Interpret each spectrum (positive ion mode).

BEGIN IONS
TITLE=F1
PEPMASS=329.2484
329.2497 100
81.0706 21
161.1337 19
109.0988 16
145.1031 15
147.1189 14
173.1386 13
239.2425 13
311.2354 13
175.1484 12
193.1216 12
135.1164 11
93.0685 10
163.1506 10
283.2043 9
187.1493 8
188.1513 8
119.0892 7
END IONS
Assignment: Ion formula C22H33O2+; adduct and structure open. tR 420 s.

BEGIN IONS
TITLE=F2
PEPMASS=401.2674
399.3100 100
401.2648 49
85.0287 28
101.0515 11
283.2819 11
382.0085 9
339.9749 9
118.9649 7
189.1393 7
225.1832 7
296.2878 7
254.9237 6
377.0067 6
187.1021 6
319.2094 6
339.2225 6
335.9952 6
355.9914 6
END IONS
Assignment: Ion formula probably C23H38NaO4+. Another ion of the same compound would help confirm this. Much of the strong signal is not assigned to this ion. tR 403 s.

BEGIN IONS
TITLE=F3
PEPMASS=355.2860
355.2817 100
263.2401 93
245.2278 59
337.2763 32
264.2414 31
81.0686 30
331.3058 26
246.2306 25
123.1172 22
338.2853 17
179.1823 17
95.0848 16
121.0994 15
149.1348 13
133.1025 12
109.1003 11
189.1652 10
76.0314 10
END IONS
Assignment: Neutral losses: H2O to 337.2763. Small ions: 123.1172 C9H15+, 95.0848 C7H11+. tR 404 s.

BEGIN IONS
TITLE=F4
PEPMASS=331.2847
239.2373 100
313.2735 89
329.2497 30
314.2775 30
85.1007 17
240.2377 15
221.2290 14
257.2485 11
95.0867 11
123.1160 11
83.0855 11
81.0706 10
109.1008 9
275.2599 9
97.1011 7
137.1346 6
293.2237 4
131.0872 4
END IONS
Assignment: Tentatively the lipid MG 16:0 (C19H38O4, [M+H]+). tR 422 s.
Peaks: 81.0706 C6H9+ | 83.0855 C6H11+ | 85.1007 C6H13+ | 97.1011 C7H13+ | 109.1008 C8H13+ | 123.1160 C9H15+ | 239.2373 C16H31O+ | 257.2485 C16H33O2+ | 313.2735 C19H37O3+

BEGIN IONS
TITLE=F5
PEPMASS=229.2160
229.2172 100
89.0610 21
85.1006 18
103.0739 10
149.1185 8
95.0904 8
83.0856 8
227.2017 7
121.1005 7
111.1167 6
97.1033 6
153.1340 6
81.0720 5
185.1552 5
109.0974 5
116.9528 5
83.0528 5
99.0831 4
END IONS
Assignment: Ion formula C14H29O2+; adduct and structure open. This scan alone may not settle the call. tR 411 s.

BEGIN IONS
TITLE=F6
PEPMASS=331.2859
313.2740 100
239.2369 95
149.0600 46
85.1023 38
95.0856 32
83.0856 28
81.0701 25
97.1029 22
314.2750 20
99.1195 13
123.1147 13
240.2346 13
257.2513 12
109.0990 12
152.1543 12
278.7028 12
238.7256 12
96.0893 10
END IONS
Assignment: C19H39O4+; most likely C19H38O4 as [M+H]+. No structure assigned. This scan alone may not settle the call. tR 416 s.
Peaks: 81.0701 C6H9+ | 83.0856 C6H11+ | 95.0856 C7H11+ | 239.2369 C16H31O+ | 313.2740 C19H37O3+

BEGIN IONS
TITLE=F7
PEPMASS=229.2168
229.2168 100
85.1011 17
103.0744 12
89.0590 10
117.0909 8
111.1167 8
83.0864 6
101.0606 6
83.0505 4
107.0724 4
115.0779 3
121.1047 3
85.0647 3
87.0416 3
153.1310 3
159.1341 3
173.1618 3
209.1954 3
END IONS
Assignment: Ion formula C14H29O2+; adduct and structure open. This scan alone may not settle the call. tR 409 s.
Possible structures for C14H28O2 [M+H]+ (probability): Ethyl dodecanoate, CCCCCCCCCCCC(=O)OCC: 0.10 | Methyl tridecanoate, CCCCCCCCCCCCC(=O)OC: 0.07 | 7,11-dimethyldodecanoic acid, CC(C)CCCC(C)CCCCCC(=O)O: 0.05 | other: 0.78
Peaks: 83.0864 C6H11+ | 85.0647 C5H9O+ | 85.1011 C6H13+ | 101.0606 C5H9O2+ | 103.0744 C5H11O2+ | 111.1167 C8H15+ | 117.0909 C6H13O2+ | 229.2168 C14H29O2+ (precursor)

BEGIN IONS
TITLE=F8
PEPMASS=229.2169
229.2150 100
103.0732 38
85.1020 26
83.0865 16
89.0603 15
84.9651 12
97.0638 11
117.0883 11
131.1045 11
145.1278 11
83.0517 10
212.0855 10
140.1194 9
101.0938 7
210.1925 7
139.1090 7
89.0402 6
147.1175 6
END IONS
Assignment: C14H29O2+; most likely C14H28O2 as [M+H]+. No structure assigned. tR 409 s.

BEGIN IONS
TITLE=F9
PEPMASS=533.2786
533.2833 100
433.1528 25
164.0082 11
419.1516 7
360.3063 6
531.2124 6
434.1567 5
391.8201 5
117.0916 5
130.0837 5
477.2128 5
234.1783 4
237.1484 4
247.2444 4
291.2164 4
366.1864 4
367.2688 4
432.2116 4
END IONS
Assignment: Ion formula probably C35H37N2O3+. This scan alone may not settle the call. tR 416 s.

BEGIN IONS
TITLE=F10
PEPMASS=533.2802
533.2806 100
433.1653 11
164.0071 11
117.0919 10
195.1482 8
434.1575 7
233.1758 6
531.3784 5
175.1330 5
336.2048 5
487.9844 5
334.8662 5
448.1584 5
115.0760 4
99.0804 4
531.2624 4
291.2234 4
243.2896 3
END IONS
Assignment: Ion formula C35H37N2O3+; adduct and structure open. This scan alone may not settle the call. tR 415 s.

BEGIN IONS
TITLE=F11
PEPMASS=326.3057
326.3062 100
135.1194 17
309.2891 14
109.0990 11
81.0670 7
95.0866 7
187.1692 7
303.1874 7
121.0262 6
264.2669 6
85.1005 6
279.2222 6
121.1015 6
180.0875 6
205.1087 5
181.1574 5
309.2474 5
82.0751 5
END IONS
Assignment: Ion formula C20H40NO2+; adduct and structure open. tR 408 s.

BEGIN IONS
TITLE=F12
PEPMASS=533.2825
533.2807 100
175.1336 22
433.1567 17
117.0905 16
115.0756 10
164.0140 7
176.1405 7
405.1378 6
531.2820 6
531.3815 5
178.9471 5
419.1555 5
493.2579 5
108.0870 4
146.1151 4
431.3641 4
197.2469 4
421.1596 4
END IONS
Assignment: Ion formula probably C35H37N2O3+. This scan alone may not settle the call. tR 413 s.

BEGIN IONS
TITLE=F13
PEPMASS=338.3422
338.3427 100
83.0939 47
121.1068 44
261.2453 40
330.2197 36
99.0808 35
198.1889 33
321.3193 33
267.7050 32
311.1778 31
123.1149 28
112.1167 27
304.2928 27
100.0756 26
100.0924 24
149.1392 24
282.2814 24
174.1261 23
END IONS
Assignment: Ion formula C22H44NO+; adduct and structure open. This scan alone may not settle the call. tR 420 s.

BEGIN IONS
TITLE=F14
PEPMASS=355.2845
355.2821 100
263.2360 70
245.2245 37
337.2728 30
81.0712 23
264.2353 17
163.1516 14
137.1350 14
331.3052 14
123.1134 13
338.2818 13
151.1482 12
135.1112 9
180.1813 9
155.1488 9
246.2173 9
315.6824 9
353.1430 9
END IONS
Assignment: Neutral losses: H2O to 337.2728. Small ions: 151.1482 C11H19+. tR 406 s.

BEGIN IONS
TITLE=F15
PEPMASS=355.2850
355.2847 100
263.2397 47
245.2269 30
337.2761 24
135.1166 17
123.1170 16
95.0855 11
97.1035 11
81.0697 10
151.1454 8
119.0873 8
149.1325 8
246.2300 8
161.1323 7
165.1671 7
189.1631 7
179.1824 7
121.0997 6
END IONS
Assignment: Ion formula C21H39O4+; adduct and structure open. This scan alone may not settle the call. tR 405 s.

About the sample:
Sample origin: Homo sapiens
MS platform: impact
Clinical group: healthy
Method: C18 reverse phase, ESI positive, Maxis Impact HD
Extract: ethanol-water (9:1)
Time: day 12
Material: feces
Data set: Malawi Legume Study
Keywords: Stool, metabolomics
